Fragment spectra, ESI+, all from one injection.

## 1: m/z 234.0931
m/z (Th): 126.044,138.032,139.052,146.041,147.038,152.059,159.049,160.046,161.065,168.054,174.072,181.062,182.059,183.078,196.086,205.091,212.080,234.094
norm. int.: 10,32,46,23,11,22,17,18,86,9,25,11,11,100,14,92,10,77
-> Precursor loses C2H4O2 to 174.072. Observed at 2.6 min.

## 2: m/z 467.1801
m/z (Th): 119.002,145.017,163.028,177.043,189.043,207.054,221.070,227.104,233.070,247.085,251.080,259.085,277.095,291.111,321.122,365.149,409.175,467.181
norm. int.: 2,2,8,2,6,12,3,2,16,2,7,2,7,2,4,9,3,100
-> Precursor loses C6H10O4 to 321.122. Candidate ion formulas, none certain: C21H33NaO8P+, score 0.20. Observed at 2.6 min.

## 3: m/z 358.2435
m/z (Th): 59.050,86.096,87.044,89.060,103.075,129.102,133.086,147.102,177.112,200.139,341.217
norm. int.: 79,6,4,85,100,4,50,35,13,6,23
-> Likely COCCOCCOCCOCCOCCOCCOCCO (C15H32O8, [M+NH4]+). Class: Organooxygen compounds. (p = 0.79). Observed at 2.6 min.
Chance of each structure for C15H32O8 [M+NH4]+: COCCOCCOCCOCCOCCOCCOCCO 0.79; other 0.21
Fragment ions: 341.217: C15H33O8+ (loss of NH3); 177.112: C8H17O4+ (loss of C7H19NO4); 147.102: C7H15O3+ (piece *CCOCCOCCOC); 103.075: C5H11O2+ (piece *CCOCCOC); 89.060: C4H9O2+; 87.044: C4H7O2+; 59.050: C3H7O+

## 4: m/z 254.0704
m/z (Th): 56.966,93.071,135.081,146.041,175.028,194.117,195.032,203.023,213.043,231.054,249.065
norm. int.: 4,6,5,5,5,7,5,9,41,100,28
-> Likely metal adduct ion. (p = 0.53). Observed at 2.6 min.

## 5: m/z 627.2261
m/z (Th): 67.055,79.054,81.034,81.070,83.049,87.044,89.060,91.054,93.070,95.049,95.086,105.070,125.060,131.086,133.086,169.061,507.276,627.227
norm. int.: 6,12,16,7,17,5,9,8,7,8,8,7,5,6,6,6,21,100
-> By mass alone: 169.061 C7H9N2O3+, 131.086 C10H11+, 125.060 C7H9O2+, 105.070 C8H9+, 95.086 C7H11+, 95.049 C6H7O+, 93.070 C7H9+, 91.054 C7H7+, 89.060 C4H9O2+, 87.044 C4H7O2+, 83.049 C5H7O+, 81.070 C6H9+, 81.034 C5H5O+, 79.054 C6H7+, 67.055 C5H7+. Observed at 2.6 min.

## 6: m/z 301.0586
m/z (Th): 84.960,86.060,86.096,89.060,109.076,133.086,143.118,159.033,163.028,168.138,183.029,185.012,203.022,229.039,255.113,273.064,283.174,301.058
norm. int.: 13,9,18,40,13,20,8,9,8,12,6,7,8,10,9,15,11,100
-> Likely metal adduct ion. This scan alone may not settle the call. (p = 0.78). Observed at 2.7 min.

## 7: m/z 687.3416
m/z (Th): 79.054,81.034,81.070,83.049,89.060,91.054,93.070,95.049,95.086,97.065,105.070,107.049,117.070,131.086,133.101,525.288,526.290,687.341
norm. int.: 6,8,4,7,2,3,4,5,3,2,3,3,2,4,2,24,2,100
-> Likely formula C28H56O17 ([M+Na]+, ion C28H56NaO17+). This scan alone may not settle the call. (p = 0.72). Observed at 2.7 min.
Chance of each structure for C28H56O17 [M+Na]+: OCCOCCOCCOCCOCCOCCOCCOCCOCCOCCOCCOC1OC(CO)C(O)C(O)C1O (in silico) 0.13; other 0.87
Fragment ions: 687.341: C28H56NaO17+ precursor; 525.288: C22H46NaO12+ (loss of C6H10O5); 131.086: C10H11+; 117.070: C9H9+; 107.049: C7H7O+; 105.070: C8H9+; 97.065: C6H9O+; 95.086: C7H11+; 95.049: C6H7O+; 93.070: C7H9+; 91.054: C7H7+; 89.060: C4H9O2+; 83.049: C5H7O+; 81.070: C6H9+; 81.034: C5H5O+; 79.054: C6H7+

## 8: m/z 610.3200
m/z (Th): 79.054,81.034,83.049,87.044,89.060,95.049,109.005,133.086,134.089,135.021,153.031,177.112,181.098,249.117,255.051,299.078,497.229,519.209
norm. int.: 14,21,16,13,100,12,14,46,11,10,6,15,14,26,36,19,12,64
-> By mass alone: 95.049 C6H7O+, 89.060 C4H9O2+, 87.044 C4H7O2+, 83.049 C5H7O+, 81.034 C5H5O+, 79.054 C6H7+. Observed at 2.7 min.

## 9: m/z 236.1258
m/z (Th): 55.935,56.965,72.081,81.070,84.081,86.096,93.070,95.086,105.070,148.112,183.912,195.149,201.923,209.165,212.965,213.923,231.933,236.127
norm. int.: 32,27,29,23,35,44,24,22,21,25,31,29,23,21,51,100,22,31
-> Composition C11H19NNaO3+; not identified further. Another ion of the same compound would help confirm this. Observed at 2.7 min.

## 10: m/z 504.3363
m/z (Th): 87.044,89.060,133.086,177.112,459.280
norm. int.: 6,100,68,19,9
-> [M+NH4]+ of C22H46O11; best candidate, uncertain: CCOCCOCCOCCOCCOCCOCCOCCOCCOCCOCCO. Class: Organooxygen compounds. (p = 0.64). Observed at 2.7 min.
Chance of each structure for C22H46O11 [M+NH4]+: CCOCCOCCOCCOCCOCCOCCOCCOCCOCCOCCO 0.64; OCCOCCOCCOCCOCCCCOCCOCCOCCOCCOCCO 0.03; other 0.33
Fragment ions: 459.280: C20H43O11+ (loss of C2H7N); 177.112: C8H17O4+; 89.060: C4H9O2+; 87.044: C4H7O2+

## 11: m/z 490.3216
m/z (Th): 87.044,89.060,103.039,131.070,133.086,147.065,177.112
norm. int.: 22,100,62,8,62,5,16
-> [M+NH4]+ of C21H44O11; best candidate, uncertain: COCCOCCOCCOCCOCCOCCOCCOCCOCCOCCO. Class: Organooxygen compounds. (p = 0.53). Observed at 2.7 min.
Chance of each structure for C21H44O11 [M+NH4]+: COCCOCCOCCOCCOCCOCCOCCOCCOCCOCCO 0.53; other 0.47
Fragment ions: 177.112: C8H17O4+; 147.065: C6H11O4+; 131.070: C6H11O3+; 103.039: C4H7O3+; 89.060: C4H9O2+; 87.044: C4H7O2+

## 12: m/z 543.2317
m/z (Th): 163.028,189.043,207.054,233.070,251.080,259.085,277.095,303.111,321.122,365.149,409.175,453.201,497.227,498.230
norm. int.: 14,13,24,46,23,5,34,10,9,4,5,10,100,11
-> Ion formula probably C26H36N2NaO9+. Another ion of the same compound would help confirm this. (p = 0.67). Observed at 2.7 min.
Fragment ions: 497.227: C25H34N2NaO7+ (loss of CH2O2); 365.149: C19H22N2NaO4+ (loss of C7H14O5); 321.122: C17H18N2NaO3+; 303.111: C17H16N2NaO2+; 277.095: C15H14N2NaO2+; 259.085: C15H12N2NaO+; 251.080: C13H12N2NaO2+; 233.070: C13H10N2NaO+; 189.043: C11H6N2Na+

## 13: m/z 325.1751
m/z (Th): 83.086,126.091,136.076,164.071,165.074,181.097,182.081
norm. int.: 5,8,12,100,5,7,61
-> Composition C16H25N2O5+; not identified further. This scan alone may not settle the call. (p = 0.92). Observed at 2.8 min.
Fragment ions: 182.081: C9H12NO3+ (loss of C7H13NO2); 181.097: C9H13N2O2+ (loss of C7H12O3); 164.071: C9H10NO2+ (loss of C7H15NO3); 136.076: C8H10NO+ (loss of C8H15NO4); 126.091: C7H12NO+ (loss of C9H13NO4); 83.086: C6H11+

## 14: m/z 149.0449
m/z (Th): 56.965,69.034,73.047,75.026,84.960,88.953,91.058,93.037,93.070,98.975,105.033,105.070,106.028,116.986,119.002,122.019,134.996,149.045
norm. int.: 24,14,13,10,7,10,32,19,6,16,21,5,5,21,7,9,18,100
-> Ion formula probably C5H9O5+. This spectrum alone may not be enough to confirm it. Much of the strong signal is not assigned to this ion. Observed at 2.8 min.

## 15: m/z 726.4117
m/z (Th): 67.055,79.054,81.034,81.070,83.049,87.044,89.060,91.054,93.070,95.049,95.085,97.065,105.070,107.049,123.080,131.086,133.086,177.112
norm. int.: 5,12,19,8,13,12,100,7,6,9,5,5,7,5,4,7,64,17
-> Likely formula C30H60O18 ([M+NH4]+, ion C30H64NO18+). Class: Organooxygen compounds. (p = 0.84). Observed at 2.8 min.
Chance of each structure for C30H60O18 [M+NH4]+: OCCOCCOCCOCCOCCOCCOCCOCCOCCOCCOCCOCCOC1OC(CO)C(O)C(O)C1O (in silico) 0.18; other 0.82
Fragment ions: 177.112: C8H17O4+; 131.086: C10H11+; 123.080: C8H11O+; 107.049: C7H7O+; 105.070: C8H9+; 97.065: C6H9O+; 95.085: C7H11+; 95.049: C6H7O+; 93.070: C7H9+; 91.054: C7H7+; 89.060: C4H9O2+; 87.044: C4H7O2+; 83.049: C5H7O+; 81.070: C6H9+; 81.034: C5H5O+; 79.054: C6H7+; 67.055: C5H7+

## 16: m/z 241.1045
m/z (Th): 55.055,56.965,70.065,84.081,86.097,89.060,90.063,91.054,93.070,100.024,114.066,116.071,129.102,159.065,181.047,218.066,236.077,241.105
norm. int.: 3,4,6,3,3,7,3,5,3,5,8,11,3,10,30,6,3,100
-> By mass alone: 129.102 C6H13N2O+, 116.071 C5H10NO2+, 114.066 C4H8N3O+, 91.054 C7H7+, 89.060 C4H9O2+, 86.097 C5H12N+, 84.081 C5H10N+, 70.065 C4H8N+, 55.055 C4H7+. Observed at 2.8 min.

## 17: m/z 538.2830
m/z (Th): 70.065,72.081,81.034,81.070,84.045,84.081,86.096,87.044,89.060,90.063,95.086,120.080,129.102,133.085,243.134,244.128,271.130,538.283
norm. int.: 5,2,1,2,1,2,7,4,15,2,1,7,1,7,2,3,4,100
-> Ion formula probably C22H45NNaO12+. Another ion of the same compound would help confirm this. (p = 0.81). Observed at 2.8 min.
Fragment ions: 538.283: C22H45NNaO12+ precursor; 120.080: C8H10N+; 95.086: C7H11+; 89.060: C4H9O2+; 87.044: C4H7O2+; 86.096: C5H12N+; 84.081: C5H10N+; 84.045: C4H6NO+; 81.070: C6H9+; 81.034: C5H5O+; 72.081: C4H10N+; 70.065: C4H8N+

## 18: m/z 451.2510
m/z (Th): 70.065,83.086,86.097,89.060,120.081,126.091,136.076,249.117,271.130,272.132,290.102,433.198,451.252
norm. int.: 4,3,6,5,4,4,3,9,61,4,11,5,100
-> Composition C19H40NaO10+; not identified further. Another ion of the same compound would help confirm this. Observed at 2.8 min.

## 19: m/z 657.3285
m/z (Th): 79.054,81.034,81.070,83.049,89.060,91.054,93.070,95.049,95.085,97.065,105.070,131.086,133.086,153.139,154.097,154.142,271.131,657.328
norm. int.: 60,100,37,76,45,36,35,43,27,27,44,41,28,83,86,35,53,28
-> Likely formula C27H54O16 ([M+Na]+, ion C27H54NaO16+). Another ion of the same compound would help confirm this. (p = 0.80). Observed at 2.8 min.
Fragment ions: 657.328: C27H54NaO16+ precursor; 131.086: C10H11+; 105.070: C8H9+; 97.065: C6H9O+; 95.085: C7H11+; 95.049: C6H7O+; 93.070: C7H9+; 91.054: C7H7+; 89.060: C4H9O2+; 83.049: C5H7O+; 81.070: C6H9+; 81.034: C5H5O+; 79.054: C6H7+

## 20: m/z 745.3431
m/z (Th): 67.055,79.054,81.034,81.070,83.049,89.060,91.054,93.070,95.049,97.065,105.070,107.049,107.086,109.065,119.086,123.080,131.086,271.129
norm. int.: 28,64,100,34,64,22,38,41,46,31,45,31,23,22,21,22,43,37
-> Candidate ion formulas, none certain: C39H53O14+, score 0.76. The first would be C39H52O14 as [M+H]+. If C39H53O14+: fragments: 131.086 C10H11+, 123.080 C8H11O+, 119.086 C9H11+, 109.065 C7H9O+, 107.086 C8H11+, 107.049 C7H7O+, 105.070 C8H9+, 97.065 C6H9O+, 95.049 C6H7O+, 93.070 C7H9+, 91.054 C7H7+, 89.060 C4H9O2+, 83.049 C5H7O+, 81.070 C6H9+, 81.034 C5H5O+, 79.054 C6H7+, 67.055 C5H7+. Observed at 2.8 min.

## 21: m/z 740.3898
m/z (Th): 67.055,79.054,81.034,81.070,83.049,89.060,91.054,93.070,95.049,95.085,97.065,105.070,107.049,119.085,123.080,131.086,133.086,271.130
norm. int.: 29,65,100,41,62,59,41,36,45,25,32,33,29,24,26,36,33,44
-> By mass alone: 131.086 C10H11+, 119.085 C9H11+, 105.070 C8H9+, 97.065 C6H9O+, 95.085 C7H11+, 95.049 C6H7O+, 93.070 C7H9+, 91.054 C7H7+, 89.060 C4H9O2+, 83.049 C5H7O+, 81.070 C6H9+, 81.034 C5H5O+, 79.054 C6H7+, 67.055 C5H7+. Observed at 2.8 min.

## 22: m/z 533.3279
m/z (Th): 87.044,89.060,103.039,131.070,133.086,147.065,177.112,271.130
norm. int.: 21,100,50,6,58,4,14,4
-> By mass alone: 131.070 C6H11O3+, 103.039 C4H7O3+, 89.060 C4H9O2+, 87.044 C4H7O2+. Observed at 2.8 min.

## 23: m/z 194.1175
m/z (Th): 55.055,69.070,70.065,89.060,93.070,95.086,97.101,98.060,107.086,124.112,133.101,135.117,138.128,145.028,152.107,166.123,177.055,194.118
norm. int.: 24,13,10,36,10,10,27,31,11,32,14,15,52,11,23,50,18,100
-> Ion formula probably C11H16NO2+. (p = 0.74). Observed at 2.9 min.
Fragment ions: 194.118: C11H16NO2+ precursor; 166.123: C10H16NO+ (loss of CO); 152.107: C9H14NO+ (loss of C2H2O); 138.128: C9H16N+ (loss of C2O2); 135.117: C10H15+ (loss of CHNO2); 124.112: C8H14N+ (loss of C3H2O2); 107.086: C8H11+ (loss of C3H5NO2); 98.060: C5H8NO+ (loss of C6H8O); 97.101: C7H13+ (loss of C4H3NO2); 95.086: C7H11+ (loss of C4H5NO2); 93.070: C7H9+ (loss of C4H7NO2); 70.065: C4H8N+ (loss of C7H8O2); 69.070: C5H9+ (loss of C6H7NO2); 55.055: C4H7+ (loss of C7H9NO2)

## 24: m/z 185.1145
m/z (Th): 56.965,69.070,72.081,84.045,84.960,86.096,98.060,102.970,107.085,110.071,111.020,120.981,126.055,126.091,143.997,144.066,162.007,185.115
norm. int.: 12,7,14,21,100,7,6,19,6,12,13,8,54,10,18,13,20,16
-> Composition C8H18NaO3+; not identified further. Another ion of the same compound would help confirm this. Much of the strong signal is not assigned to this ion. Observed at 2.9 min.

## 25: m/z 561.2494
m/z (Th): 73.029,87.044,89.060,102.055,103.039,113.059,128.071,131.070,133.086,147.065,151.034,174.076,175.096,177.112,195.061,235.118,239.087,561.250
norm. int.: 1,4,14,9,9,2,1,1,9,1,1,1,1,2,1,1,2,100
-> Candidate ion formulas, none certain: C21H41N2O15+, score 0.82. If C21H41N2O15+: fragments: 239.087 C7H15N2O7+, 235.118 C10H19O6+, 195.061 C5H11N2O6+, 177.112 C8H17O4+, 175.096 C8H15O4+, 174.076 C7H12NO4+, 151.034 C3H7N2O5+, 147.065 C6H11O4+, 131.070 C6H11O3+, 128.071 C6H10NO2+, 113.059 C6H9O2+, 103.039 C4H7O3+, 102.055 C4H8NO2+, 89.060 C4H9O2+, 87.044 C4H7O2+, 73.029 C3H5O2+. Observed at 2.9 min.

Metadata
Source: Homo sapiens
Instrument: Q Exactive
Study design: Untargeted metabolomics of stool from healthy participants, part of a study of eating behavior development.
This injection: extract: ethanol-water (9:1); clinical group: healthy; method: C18 RP-UHPLC, Q Exactive, positive mode; material: stool
Dataset: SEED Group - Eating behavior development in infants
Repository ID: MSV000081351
